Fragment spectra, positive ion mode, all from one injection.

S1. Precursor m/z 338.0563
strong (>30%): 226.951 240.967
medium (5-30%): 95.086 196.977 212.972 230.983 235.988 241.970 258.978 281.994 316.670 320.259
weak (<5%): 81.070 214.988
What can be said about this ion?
Likely inorganic or metal-containing ion. A better scan would help confirm this. (p = 0.78). Observed at 5.7 min.

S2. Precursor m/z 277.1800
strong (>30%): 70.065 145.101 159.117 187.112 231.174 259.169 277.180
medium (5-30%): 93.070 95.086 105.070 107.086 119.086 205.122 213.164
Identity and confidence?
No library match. Formula: undetermined. Neutral losses: H2O to 259.169, CH2O2 to 231.174, CH2O2 + H2O to 213.164. Low-mass fragments fit 159.117 C12H15+, 145.101 C11H13+, 119.086 C9H11+, 107.086 C8H11+, 105.070 C8H9+, 95.086 C7H11+, 93.070 C7H9+, 70.065 C4H8N+. Often a marker: 70.065 (proline immonium); isomers are possible. Observed at 5.7 min.

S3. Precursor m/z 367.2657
strong (>30%): 367.263 [C25H35O2+ (precursor)]
medium (5-30%): 81.070 [C6H9+] 95.086 [C7H11+] 107.086 [C8H11+] 109.101 [C8H13+] 121.101 157.101 [C12H13+] 231.138 [C15H19O2+] 293.229 294.232 349.253 [C25H33O+]
weak (<5%): 93.070 [C7H9+] 201.164 [C15H21+] 321.257 [C24H33+]
What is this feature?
Best ion formula, uncertain: C25H35O2+. (p = 0.77). Observed at 5.8 min.

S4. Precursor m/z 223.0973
strong (>30%): 111.044 [C6H7O2+] 181.086 [C10H13O3+] 223.097 [C12H15O4+ (precursor)]
medium (5-30%): 145.065 [C10H9O+] 149.060 [C9H9O2+] 182.090 191.070 [C11H11O3+] 205.086 [C12H13O3+]
weak (<5%): 135.044 [C8H7O2+] 147.080 153.091 [C9H13O2+] 163.075 [C10H11O2+] 173.060 [C11H9O2+] 177.091 [C11H13O2+]
Which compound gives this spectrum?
Ion C12H15O4+, likely [M+H]+ of C12H14O4; structure open. (p = 0.86). Observed at 5.8 min.
Ranked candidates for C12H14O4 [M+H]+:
- Phomapyrone D, COc1cc(C(C)=CC(C)=O)oc(=O)c1C 0.12
- COc1cc(=O)oc(C(C)=CC(C)=O)c1C (in silico) 0.04
- Chenopodolan F, COC1=C(C)OC2OC(C)=CC(C(C)=O)=C12 0.03
- COc1cc(C=C(C)C(C)=O)oc(=O)c1C (in silico) 0.03
- other 0.78

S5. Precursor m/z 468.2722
strong (>30%): 235.133 [C14H19O3+] 450.261 [C26H37NNaO4+]
medium (5-30%): 218.079 [C10H13NNaO3+] 451.265 468.272 [C26H39NNaO5+ (precursor)]
weak (<5%): 234.074
Which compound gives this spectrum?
Ion C26H39NNaO5+, likely [M+Na]+ of C26H39NO5; structure open. (p = 0.86). Observed at 5.8 min.

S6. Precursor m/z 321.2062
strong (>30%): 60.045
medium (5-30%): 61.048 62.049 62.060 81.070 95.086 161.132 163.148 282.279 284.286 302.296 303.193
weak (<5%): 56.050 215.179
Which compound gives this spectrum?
Best ion formula, uncertain: C19H29O4+. Some main peaks are unassigned, so the spectrum may be mixed. Observed at 6.0 min.

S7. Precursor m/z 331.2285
strong (>30%): 149.060 [C9H9O2+] 313.219
medium (5-30%): 67.054 [C5H7+] 81.070 [C6H9+] 95.086 [C7H11+] 107.086 [C8H11+] 109.101 [C8H13+] 121.101 135.117 [C10H15+] 163.148 [C12H19+] 188.055 295.206 [C21H27O+] 304.191 331.228 [C21H31O3+ (precursor)]
Annotation?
Ion C21H31O3+, likely [M+H]+ of C21H30O3; structure open. Class: Prenol lipids. (p = 0.80). Observed at 6.0 min.

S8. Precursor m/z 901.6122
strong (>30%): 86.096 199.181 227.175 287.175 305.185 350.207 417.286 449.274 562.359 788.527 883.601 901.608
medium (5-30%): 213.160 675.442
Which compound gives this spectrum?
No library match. Formula: undetermined. Neutral losses: H2O to 883.601. Low-mass fragments fit 86.096 C5H12N+. Often a marker: 86.096 (leucine or isoleucine immonium); isomers are possible. Observed at 6.0 min.

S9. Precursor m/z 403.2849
strong (>30%): 135.080 [C9H11O+]
medium (5-30%): 81.070 [C6H9+] 86.060 95.086 [C7H11+] 107.049 [C7H7O+] 107.086 [C8H11+] 135.116 [C10H15+] 136.084 146.081 267.138
weak (<5%): 109.101 [C8H13+] 123.080 [C8H11O+] 133.101 [C10H13+] 403.281 [C25H39O4+ (precursor)]
Best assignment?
Composition C25H39O4+; not identified further. A better scan would help confirm this. (p = 0.91). Observed at 6.1 min.

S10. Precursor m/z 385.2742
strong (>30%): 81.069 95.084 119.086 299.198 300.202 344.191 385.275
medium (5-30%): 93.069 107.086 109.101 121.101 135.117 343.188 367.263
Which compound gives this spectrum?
Composition C25H37O3+; not identified further. Observed at 6.1 min.

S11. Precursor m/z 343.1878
strong (>30%): 299.198 [C18H28NaO2+] 343.188 [C19H28NaO4+ (precursor)]
medium (5-30%): 300.202
weak (<5%): 325.178
Identity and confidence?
Ion C19H28NaO4+, likely [M+Na]+ of C19H28O4; structure open. (p = 0.78). Observed at 6.1 min.

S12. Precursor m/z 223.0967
strong (>30%): 111.044 [C6H7O2+] 181.086 [C10H13O3+] 205.122 223.097 [C12H15O4+ (precursor)]
medium (5-30%): 145.065 [C10H9O+] 149.060 [C9H9O2+] 177.091 [C11H13O2+] 191.070 [C11H11O3+] 205.087 [C12H13O3+]
weak (<5%): 135.044 [C8H7O2+] 147.081 [C10H11O+] 153.091 [C9H13O2+] 182.091 183.102
What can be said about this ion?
Ion C12H15O4+, likely [M+H]+ of C12H14O4; structure open. (p = 0.83). Observed at 6.2 min.
Ranked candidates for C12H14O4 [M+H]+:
- Phomapyrone D, COc1cc(C(C)=CC(C)=O)oc(=O)c1C 0.12
- COc1cc(=O)oc(C(C)=CC(C)=O)c1C (in silico) 0.04
- Chenopodolan F, COC1=C(C)OC2OC(C)=CC(C(C)=O)=C12 0.03
- COc1cc(C=C(C)C(C)=O)oc(=O)c1C (in silico) 0.03
- other 0.78

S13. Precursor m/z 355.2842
strong (>30%): 67.054 [C5H7+] 69.070 [C5H9+] 81.070 [C6H9+] 83.086 [C6H11+] 95.086 [C7H11+] 97.101 [C7H13+] 109.101 [C8H13+] 121.101 123.117 [C9H15+] 245.227 [C18H29+] 263.237 [C18H31O+] 337.274 [C21H37O3+] 355.286 [C21H39O4+ (precursor)]
medium (5-30%): 135.117 [C10H15+]
What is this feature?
Ion C21H39O4+, likely [M+H]+ of C21H38O4; structure open. (p = 0.97). Observed at 6.2 min.

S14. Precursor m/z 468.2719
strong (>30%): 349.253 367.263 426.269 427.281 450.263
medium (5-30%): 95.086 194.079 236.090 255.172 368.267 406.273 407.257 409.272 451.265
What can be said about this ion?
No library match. Formula: undetermined. Low-mass fragments fit 95.086 C7H11+. Observed at 6.2 min.

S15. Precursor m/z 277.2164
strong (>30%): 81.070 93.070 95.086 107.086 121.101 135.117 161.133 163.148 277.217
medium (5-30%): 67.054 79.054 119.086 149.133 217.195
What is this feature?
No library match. Formula: undetermined. Neutral losses: C2H4O2 to 217.195. Low-mass fragments fit 163.148 C12H19+, 161.133 C12H17+, 149.133 C11H17+, 135.117 C10H15+, 119.086 C9H11+, 107.086 C8H11+, 95.086 C7H11+, 93.070 C7H9+, 81.070 C6H9+, 79.054 C6H7+, 67.054 C5H7+. Observed at 6.3 min.

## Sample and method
Source: Alternaria
Acquired on: Q Exactive
Preparation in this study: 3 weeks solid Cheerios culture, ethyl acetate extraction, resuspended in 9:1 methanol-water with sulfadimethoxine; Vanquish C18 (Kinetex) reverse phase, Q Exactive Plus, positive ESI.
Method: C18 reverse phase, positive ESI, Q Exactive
Time: 3 weeks
Material: fungal culture extract
Extract: ethyl acetate
Data set: Chemical and Genetic Fungal Diversity
